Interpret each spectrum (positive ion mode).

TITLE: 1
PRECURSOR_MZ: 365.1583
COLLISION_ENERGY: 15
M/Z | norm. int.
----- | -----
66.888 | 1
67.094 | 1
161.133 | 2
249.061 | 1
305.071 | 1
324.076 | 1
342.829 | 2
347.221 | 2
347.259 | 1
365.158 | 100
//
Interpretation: Tentative composition C14H30KO8+. This ion alone may not settle the call.

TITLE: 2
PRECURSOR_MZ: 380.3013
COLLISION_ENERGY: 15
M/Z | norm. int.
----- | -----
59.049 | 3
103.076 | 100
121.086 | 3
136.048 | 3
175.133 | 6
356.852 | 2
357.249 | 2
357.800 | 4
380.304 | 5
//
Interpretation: Tentative composition C19H42NO6+. A better scan would help confirm this. (p = 0.80).
Peaks:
m/z 103.076 C5H11O2+
m/z 175.133 C9H19O3+
m/z 380.304 C19H42NO6+ precursor

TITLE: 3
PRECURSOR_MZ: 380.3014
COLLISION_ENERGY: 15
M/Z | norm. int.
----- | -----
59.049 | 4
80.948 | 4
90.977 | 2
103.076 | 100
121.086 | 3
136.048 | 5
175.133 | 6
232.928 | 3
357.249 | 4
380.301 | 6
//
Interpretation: Tentative composition C19H42NO6+. A better scan would help confirm this. (p = 0.80).
Peaks:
m/z 103.076 C5H11O2+
m/z 175.133 C9H19O3+
m/z 380.301 C19H42NO6+ precursor

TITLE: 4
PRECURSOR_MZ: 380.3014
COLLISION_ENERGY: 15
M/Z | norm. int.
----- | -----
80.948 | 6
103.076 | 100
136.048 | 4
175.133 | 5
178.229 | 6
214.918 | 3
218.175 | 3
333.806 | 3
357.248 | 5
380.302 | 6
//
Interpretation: Tentative composition C19H42NO6+. A better scan would help confirm this. (p = 0.80).
Peaks:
m/z 103.076 C5H11O2+
m/z 175.133 C9H19O3+
m/z 380.302 C19H42NO6+ precursor

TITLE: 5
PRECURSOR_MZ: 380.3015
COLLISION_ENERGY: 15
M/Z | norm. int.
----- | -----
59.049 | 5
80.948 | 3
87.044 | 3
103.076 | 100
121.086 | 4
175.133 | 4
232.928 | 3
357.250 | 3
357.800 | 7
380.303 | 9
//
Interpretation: Tentative composition C19H42NO6+. A better scan would help confirm this. (p = 0.80).
Peaks:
m/z 59.049 C3H7O+
m/z 103.076 C5H11O2+
m/z 175.133 C9H19O3+
m/z 380.303 C19H42NO6+ precursor

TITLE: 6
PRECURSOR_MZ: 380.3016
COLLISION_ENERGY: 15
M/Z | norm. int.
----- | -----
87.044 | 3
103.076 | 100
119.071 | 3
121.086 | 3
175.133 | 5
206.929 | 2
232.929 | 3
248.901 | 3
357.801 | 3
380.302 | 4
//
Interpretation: Tentative composition C19H42NO6+. A better scan would help confirm this. (p = 0.80).
Peaks:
m/z 103.076 C5H11O2+
m/z 175.133 C9H19O3+
m/z 380.302 C19H42NO6+ precursor

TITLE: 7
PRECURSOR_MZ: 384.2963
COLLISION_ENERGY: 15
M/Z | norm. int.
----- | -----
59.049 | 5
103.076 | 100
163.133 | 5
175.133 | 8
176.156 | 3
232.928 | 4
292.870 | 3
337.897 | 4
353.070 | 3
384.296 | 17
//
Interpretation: C18H42NO7+; most likely C18H38O7 as [M+NH4]+. No structure assigned. Likely class: Organooxygen compounds. (p = 0.82).
Peaks:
m/z 59.049 C3H7O+
m/z 103.076 C5H11O2+
m/z 163.133 C8H19O3+
m/z 175.133 C9H19O3+
m/z 384.296 C18H42NO7+ precursor

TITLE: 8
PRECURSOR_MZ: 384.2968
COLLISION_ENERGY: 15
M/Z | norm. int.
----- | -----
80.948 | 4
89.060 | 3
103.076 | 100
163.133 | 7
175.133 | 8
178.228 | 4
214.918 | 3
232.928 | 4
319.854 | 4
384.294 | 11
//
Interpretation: C18H42NO7+; most likely C18H38O7 as [M+NH4]+. No structure assigned. Likely class: Organooxygen compounds. A better scan would help confirm this. (p = 0.88).
Peaks:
m/z 103.076 C5H11O2+
m/z 163.133 C8H19O3+
m/z 175.133 C9H19O3+
m/z 384.294 C18H42NO7+ precursor
Possible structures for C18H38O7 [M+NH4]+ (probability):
CCCCOCCOCCOCOCOCCOCCOCCCC (in silico) 0.19
other 0.81

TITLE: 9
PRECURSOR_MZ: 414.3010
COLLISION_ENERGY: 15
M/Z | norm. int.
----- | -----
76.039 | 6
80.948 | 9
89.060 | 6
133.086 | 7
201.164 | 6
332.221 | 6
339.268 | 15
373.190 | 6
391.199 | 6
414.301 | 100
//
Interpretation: Tentative composition C26H40NO3+. Likely class: Steroids and steroid derivatives. (p = 0.83).
Peaks:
m/z 76.039 C2H6NO2+
m/z 201.164 C15H21+
m/z 339.268 C24H35O+
m/z 414.301 C26H40NO3+ precursor
Possible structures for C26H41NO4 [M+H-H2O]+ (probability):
CC(CCC(=O)NCC(=O)O)C1CCC2C3CC=C4CC(O)CCC4(C)C3CCC12C 0.30
other 0.70

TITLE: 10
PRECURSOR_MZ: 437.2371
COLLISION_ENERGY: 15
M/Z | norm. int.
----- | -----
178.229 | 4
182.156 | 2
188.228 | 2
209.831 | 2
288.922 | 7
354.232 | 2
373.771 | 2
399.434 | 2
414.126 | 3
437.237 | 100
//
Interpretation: Composition C18H38NaO10+; not identified further. This ion alone may not settle the call.

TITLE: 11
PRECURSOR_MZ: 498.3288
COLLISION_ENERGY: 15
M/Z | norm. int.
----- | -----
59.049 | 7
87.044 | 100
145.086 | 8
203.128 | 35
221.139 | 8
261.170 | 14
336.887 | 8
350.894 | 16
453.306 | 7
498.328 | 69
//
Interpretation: C23H48NO10+; most likely C23H44O10 as [M+NH4]+. No structure assigned. (p = 0.74).
Peaks:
m/z 59.049 C3H7O+
m/z 87.044 C4H7O2+
m/z 145.086 C7H13O3+
m/z 203.128 C10H19O4+
m/z 221.139 C10H21O5+
m/z 261.170 C13H25O5+
m/z 453.306 C22H45O9+
m/z 498.328 C23H48NO10+ precursor
Possible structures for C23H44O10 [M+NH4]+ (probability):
CC(COC(C)COC(C)COC(C)COC(C)COC(C)COC(C)COC=O)OC=O (in silico) 0.17
other 0.83

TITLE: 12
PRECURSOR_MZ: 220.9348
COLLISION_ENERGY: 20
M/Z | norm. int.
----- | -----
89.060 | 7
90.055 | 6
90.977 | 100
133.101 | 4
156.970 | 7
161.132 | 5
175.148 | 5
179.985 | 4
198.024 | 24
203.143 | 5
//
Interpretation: No confident formula. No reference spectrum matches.

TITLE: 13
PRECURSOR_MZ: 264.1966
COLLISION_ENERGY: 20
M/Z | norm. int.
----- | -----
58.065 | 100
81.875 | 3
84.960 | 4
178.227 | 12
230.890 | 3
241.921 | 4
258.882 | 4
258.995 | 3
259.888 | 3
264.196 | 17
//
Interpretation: [M+H]+ of C16H25NO2; best candidate, uncertain: Tramadol, COc1cccc(C2(O)CCCCC2CN(C)C)c1. A better scan would help confirm this. (p = 0.52).
Peaks:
m/z 58.065 C3H8N+
m/z 264.196 C16H26NO2+ precursor
Possible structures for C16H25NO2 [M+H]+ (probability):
Tramadol, COc1cccc(C2(O)CCCCC2CN(C)C)c1 0.52
CC1CCCC(CN(C)C)C1(O)c1cccc(O)c1 0.11
Desvenlafaxine, CN(C)CC(c1ccc(O)cc1)C1(O)CCCCC1 0.10
CC1CCC(CN(C)C)C(O)(c2cccc(O)c2)C1 0.03
other 0.24

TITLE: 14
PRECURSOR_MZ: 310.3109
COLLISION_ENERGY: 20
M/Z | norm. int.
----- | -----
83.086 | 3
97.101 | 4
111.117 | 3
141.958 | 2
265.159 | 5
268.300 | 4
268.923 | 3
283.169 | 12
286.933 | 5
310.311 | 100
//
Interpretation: Tentative composition C20H40NO+. The call may need more than this one scan.

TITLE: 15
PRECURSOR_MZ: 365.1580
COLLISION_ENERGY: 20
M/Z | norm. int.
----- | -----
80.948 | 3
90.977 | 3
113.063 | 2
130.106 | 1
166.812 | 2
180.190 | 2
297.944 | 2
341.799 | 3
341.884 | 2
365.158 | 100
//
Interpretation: Composition C14H30KO8+; not identified further. This ion alone may not settle the call.

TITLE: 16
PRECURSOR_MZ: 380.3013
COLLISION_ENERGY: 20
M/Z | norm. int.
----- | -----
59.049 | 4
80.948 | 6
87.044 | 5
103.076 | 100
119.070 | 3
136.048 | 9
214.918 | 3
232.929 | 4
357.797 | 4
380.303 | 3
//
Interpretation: Tentative composition C19H42NO6+. The call may need more than this one scan. (p = 0.67).
Peaks:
m/z 59.049 C3H7O+
m/z 87.044 C4H7O2+
m/z 103.076 C5H11O2+
m/z 380.303 C19H42NO6+ precursor

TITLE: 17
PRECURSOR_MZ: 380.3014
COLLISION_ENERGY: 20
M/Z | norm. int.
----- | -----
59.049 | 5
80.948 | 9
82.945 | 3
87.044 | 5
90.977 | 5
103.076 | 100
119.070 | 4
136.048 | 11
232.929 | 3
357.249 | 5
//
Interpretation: Tentative composition C19H42NO6+. The call may need more than this one scan. (p = 0.64).
Peaks:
m/z 59.049 C3H7O+
m/z 87.044 C4H7O2+
m/z 103.076 C5H11O2+

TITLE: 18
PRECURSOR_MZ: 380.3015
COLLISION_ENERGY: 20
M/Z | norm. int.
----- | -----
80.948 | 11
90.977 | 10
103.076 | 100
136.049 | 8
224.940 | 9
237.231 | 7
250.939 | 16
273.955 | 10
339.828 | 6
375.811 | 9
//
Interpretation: Tentative composition C19H42NO6+. The call may need more than this one scan. (p = 0.53).
Peaks:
m/z 103.076 C5H11O2+

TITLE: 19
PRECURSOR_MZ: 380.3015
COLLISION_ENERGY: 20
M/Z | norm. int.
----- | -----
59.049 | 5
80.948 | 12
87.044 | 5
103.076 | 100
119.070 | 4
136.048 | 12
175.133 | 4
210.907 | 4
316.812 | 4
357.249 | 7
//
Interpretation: Tentative composition C19H42NO6+. (p = 0.82).
Peaks:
m/z 59.049 C3H7O+
m/z 87.044 C4H7O2+
m/z 103.076 C5H11O2+

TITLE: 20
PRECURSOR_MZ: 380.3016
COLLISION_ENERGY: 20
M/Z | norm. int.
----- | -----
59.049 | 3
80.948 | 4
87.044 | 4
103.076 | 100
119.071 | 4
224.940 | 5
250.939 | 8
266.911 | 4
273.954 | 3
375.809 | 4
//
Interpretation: Small ions: 103.076 C5H11O2+. Ranked ion formulas (unconfirmed): C19H42NO6+ (score 0.12, explains 35%). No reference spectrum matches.

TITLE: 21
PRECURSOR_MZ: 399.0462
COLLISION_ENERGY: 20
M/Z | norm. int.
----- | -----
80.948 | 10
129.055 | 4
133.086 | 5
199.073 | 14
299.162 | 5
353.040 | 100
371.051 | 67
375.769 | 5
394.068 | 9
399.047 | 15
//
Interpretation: Neutral losses: CO to 371.051, CH2O2 to 353.040. Ranked ion formulas (unconfirmed): C9H21O13P2+ (score 0.59, explains 52%); C21H16ClO4S+ (score 0.20, explains 52%). Top candidate: [M+H]+ of C9H20O13P2. Under C9H21O13P2+: main product ions: 371.051 C8H21O12P2+, 353.040 C8H19O11P2+, 199.073 C6H16O5P+, 133.086 C6H13O3+, 129.055 C6H9O3+. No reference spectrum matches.

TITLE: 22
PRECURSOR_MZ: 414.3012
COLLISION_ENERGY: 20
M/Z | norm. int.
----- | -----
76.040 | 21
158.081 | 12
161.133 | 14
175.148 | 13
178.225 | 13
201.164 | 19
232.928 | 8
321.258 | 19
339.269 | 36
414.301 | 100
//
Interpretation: [M+H-2H2O]+ of C26H43NO5; best candidate, uncertain: Glycoursodeoxycholic acid, CC(CCC(=O)NCC(=O)O)C1CCC2C3C(O)CC4CC(O)CCC4(C)C3CCC12C. Likely class: Steroids and steroid derivatives. (p = 0.61).
Peaks:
m/z 76.040 C2H6NO2+
m/z 158.081 C7H12NO3+
m/z 161.133 C12H17+
m/z 175.148 C13H19+
m/z 201.164 C15H21+
m/z 321.258 C24H33+
m/z 339.269 C24H35O+
m/z 414.301 C26H40NO3+ precursor
Possible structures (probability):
Glycoursodeoxycholic acid, CC(CCC(=O)NCC(=O)O)C1CCC2C3C(O)CC4CC(O)CCC4(C)C3CCC12C as [M+H-2H2O]+ 0.61
Glycohyodeoxycholic acid, CC(CCC(=O)NCC(=O)O)C1CCC2C3CC(O)C4CC(O)CCC4(C)C3CCC12C as [M+H-2H2O]+ 0.21
CC(CCC(=O)NCC(=O)O)C1CCC2C3CC=C4CC(O)CCC4(C)C3CCC12C as [M+H-H2O]+ 0.07
other 0.11

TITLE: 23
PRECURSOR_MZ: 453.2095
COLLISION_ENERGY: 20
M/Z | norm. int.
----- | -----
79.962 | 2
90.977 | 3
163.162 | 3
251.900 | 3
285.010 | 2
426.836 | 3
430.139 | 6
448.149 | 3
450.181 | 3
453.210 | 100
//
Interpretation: Tentative composition C18H38KO10+. This ion alone may not settle the call.

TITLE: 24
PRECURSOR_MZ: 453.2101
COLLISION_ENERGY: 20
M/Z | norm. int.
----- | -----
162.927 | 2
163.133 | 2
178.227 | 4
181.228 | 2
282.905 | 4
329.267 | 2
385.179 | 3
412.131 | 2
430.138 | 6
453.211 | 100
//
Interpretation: Composition C18H38KO10+; not identified further. This ion alone may not settle the call.

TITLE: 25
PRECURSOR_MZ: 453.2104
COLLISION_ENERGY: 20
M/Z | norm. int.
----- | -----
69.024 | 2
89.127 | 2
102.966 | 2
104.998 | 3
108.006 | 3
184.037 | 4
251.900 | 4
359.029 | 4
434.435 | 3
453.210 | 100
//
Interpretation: Composition C18H38KO10+; not identified further. This ion alone may not settle the call.

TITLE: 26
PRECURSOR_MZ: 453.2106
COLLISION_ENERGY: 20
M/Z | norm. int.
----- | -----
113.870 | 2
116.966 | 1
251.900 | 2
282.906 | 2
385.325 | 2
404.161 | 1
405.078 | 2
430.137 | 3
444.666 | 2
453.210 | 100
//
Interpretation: Composition C18H38KO10+; not identified further. This ion alone may not settle the call.

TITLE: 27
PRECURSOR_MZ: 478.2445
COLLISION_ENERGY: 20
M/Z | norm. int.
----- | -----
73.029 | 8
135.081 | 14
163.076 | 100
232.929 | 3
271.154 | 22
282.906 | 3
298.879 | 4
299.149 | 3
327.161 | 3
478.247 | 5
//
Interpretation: Ranked ion formulas (unconfirmed): C25H36NO8+ (score 0.65, explains 57%). Top candidate: [M+NH4]+ of C25H32O8. Under C25H36NO8+: fragments: 271.154 C14H23O5+, 163.076 C10H11O2+, 135.081 C9H11O+, 73.029 C3H5O2+. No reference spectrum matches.

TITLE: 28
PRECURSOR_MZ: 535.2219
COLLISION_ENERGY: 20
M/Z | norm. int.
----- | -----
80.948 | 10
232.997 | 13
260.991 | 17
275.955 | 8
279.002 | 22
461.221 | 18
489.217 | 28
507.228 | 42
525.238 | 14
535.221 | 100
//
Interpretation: Neutral losses: CO to 507.228, CH2O2 to 489.217, C2H2O3 to 461.221. No confident formula. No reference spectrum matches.

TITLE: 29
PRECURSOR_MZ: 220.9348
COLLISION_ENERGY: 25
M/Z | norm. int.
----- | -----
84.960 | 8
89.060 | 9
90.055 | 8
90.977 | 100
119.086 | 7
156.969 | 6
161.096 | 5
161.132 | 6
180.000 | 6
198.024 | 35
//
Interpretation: No confident formula. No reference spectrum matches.

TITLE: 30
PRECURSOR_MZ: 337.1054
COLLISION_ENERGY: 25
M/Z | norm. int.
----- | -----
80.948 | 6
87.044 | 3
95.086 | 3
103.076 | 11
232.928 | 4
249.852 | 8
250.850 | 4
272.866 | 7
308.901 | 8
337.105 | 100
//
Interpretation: Small ions: 103.076 C5H11O2+, 95.086 C7H11+, 87.044 C4H7O2+. No confident formula. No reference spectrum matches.

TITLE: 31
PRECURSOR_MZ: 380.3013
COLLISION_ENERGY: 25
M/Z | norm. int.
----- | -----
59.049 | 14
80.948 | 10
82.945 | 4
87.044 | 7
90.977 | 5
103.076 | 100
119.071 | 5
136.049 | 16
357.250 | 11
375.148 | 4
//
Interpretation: Tentative composition C19H42NO6+. (p = 0.82).
Peaks:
m/z 59.049 C3H7O+
m/z 87.044 C4H7O2+
m/z 103.076 C5H11O2+
m/z 119.071 C5H11O3+

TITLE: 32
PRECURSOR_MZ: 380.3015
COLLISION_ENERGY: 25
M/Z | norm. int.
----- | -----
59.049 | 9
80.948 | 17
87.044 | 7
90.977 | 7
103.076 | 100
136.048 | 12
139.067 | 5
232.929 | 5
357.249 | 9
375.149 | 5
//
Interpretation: Tentative composition C19H42NO6+. The call may need more than this one scan. (p = 0.51).
Peaks:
m/z 59.049 C3H7O+
m/z 87.044 C4H7O2+
m/z 103.076 C5H11O2+

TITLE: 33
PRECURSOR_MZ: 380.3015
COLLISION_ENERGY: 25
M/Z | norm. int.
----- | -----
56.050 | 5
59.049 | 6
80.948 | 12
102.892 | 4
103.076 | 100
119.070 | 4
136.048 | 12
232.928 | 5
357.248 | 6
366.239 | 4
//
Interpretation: Tentative composition C19H42NO6+. (p = 0.82).
Peaks:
m/z 59.049 C3H7O+
m/z 103.076 C5H11O2+
m/z 119.070 C5H11O3+

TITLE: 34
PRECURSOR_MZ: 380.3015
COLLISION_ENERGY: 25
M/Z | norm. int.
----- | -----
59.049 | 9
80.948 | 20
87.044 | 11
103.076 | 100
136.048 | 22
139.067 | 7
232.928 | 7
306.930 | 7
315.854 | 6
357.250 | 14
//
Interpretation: Small ions: 103.076 C5H11O2+, 87.044 C4H7O2+, 59.049 C3H7O+. Ranked ion formulas (unconfirmed): C19H42NO6+ (score 0.16, explains 35%). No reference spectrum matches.

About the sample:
Source given for the study: Homo sapiens
Title: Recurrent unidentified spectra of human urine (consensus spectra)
